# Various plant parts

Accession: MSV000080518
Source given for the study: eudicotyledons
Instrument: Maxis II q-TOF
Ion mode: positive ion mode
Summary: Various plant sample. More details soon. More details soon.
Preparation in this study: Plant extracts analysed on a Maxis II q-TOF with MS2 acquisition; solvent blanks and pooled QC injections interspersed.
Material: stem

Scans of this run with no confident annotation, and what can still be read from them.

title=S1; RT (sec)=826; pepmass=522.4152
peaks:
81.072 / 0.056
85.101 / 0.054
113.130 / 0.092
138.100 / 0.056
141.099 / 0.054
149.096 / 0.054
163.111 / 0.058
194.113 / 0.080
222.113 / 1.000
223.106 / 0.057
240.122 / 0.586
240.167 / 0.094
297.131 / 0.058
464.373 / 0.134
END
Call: Fragments with one fitting formula: 113.130 C8H17+, 85.101 C6H13+, 81.072 C6H9+. Formula: undetermined. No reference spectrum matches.

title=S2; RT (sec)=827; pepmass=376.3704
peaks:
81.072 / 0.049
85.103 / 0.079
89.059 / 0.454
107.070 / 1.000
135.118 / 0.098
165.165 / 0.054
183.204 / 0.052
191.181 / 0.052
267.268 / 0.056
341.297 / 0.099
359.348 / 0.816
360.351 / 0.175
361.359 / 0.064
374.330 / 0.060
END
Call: Fragments with one fitting formula: 165.165 C12H21+, 135.118 C10H15+, 89.059 C4H9O2+. Often a marker: 89.059 (polyethylene glycol unit); isomers are possible. Formula: undetermined. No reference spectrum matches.

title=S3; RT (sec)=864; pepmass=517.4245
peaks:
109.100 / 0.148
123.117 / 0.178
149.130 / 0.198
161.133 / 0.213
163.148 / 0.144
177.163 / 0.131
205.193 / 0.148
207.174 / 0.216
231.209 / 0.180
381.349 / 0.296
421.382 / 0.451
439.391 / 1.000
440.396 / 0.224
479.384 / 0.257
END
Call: Candidate ion formulas, none certain: C33H57O4+ 0.77. If C33H57O4+: fragments: 439.391 C31H51O+, 421.382 C31H49+, 381.349 C28H45+, 231.209 C17H27+, 207.174 C14H23O+, 205.193 C15H25+, 177.163 C13H21+, 163.148 C12H19+, 161.133 C12H17+, 149.130 C11H17+, 123.117 C9H15+, 109.100 C8H13+. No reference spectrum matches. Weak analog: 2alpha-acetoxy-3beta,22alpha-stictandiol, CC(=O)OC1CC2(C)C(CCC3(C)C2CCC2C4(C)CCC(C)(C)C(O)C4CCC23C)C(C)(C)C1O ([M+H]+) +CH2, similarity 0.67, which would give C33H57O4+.

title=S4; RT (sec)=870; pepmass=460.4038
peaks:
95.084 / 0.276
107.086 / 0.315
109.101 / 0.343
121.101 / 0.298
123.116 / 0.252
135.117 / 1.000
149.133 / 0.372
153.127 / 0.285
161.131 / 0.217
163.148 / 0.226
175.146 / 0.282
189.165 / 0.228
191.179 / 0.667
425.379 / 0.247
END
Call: Fragments with one fitting formula: 135.117 C10H15+, 107.086 C8H11+. Candidate ion formulas, none certain: C26H54NO5+ 0.30. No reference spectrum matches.

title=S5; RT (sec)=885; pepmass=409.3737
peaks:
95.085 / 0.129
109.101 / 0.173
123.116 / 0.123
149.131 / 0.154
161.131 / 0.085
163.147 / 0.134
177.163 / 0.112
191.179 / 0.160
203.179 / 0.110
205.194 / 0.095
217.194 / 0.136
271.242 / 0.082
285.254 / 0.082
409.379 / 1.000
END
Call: Fragments with one fitting formula: 109.101 C8H13+. Formula: undetermined. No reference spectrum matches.

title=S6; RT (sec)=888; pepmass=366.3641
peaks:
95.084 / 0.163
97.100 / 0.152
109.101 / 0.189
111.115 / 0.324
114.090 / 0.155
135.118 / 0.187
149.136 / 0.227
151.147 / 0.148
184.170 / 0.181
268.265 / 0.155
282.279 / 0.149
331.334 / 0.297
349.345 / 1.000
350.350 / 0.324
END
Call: Fragments with one fitting formula: 135.118 C10H15+, 111.115 C8H15+, 97.100 C7H13+. Formula: undetermined. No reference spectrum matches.

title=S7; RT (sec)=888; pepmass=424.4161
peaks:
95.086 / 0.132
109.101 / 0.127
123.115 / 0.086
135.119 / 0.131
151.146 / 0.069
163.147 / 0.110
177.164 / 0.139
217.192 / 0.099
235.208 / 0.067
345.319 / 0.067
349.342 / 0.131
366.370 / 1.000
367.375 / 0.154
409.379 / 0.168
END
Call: Candidate ion formulas, none certain: C27H54NO2+ 0.56. Top candidate: [M+H]+ of C27H53NO2. If C27H54NO2+: main product ions: 366.370 C24H48NO+, 349.342 C24H45O+, 177.164 C13H21+, 163.147 C12H19+, 151.146 C11H19+, 123.115 C9H15+, 109.101 C8H13+, 95.086 C7H11+. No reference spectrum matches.

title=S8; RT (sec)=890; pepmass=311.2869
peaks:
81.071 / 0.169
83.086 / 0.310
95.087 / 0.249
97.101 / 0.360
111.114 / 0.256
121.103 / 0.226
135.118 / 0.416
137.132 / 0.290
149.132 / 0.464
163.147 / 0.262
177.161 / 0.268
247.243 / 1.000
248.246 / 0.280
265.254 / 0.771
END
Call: Fragments with one fitting formula: 97.101 C7H13+, 95.087 C7H11+, 83.086 C6H11+, 81.071 C6H9+. Formula: undetermined. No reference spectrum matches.

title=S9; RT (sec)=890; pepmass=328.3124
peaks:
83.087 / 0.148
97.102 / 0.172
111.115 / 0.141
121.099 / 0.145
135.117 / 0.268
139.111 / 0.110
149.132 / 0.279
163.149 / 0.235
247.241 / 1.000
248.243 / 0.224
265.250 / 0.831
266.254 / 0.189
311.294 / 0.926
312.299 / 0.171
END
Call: Fragments with one fitting formula: 97.102 C7H13+, 83.087 C6H11+. Formula: undetermined. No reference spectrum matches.

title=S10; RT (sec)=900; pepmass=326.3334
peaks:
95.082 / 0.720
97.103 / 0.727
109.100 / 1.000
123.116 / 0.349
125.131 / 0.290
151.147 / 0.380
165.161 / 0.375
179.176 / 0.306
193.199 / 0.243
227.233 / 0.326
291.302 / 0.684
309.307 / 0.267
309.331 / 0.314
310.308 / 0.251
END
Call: Mass differences fit NH3 to 309.307. Fragments with one fitting formula: 125.131 C9H17+. Formula: undetermined. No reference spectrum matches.

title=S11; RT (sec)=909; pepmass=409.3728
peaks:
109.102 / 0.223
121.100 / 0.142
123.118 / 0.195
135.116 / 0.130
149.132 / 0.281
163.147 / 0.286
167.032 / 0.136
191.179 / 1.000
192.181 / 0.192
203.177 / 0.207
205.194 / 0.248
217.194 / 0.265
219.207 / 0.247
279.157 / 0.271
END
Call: Fragments with one fitting formula: 123.118 C9H15+, 109.102 C8H13+. Formula: undetermined. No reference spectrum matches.

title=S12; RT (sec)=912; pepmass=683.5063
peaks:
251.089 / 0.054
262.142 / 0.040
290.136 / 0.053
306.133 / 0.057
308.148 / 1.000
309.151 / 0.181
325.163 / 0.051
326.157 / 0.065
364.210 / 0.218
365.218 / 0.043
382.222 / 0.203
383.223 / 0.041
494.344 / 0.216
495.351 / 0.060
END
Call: Candidate ion formulas, none certain: C39H71O9+ 0.14. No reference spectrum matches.

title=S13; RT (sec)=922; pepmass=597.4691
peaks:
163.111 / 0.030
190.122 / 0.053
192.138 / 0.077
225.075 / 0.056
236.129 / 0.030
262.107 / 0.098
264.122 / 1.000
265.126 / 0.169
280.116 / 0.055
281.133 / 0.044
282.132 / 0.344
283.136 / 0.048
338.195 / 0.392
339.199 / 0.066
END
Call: Ion formula probably C40H62NaO2+. This ion alone may not settle the call. Much of the strong signal is not assigned to this ion.

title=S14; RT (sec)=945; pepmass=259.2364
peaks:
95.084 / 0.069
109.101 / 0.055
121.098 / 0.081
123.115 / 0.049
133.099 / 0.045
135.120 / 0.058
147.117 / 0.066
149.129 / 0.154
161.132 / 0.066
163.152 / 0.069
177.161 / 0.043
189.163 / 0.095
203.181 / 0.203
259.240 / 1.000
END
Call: Formula: undetermined. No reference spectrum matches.

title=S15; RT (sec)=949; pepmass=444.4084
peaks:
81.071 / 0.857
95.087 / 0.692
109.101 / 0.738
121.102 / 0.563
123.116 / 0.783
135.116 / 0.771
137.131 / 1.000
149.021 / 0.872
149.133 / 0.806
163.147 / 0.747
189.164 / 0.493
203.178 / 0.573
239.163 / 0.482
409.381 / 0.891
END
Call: Fragments with one fitting formula: 121.102 C9H13+, 95.087 C7H11+, 81.071 C6H9+. Formula: undetermined. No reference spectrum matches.
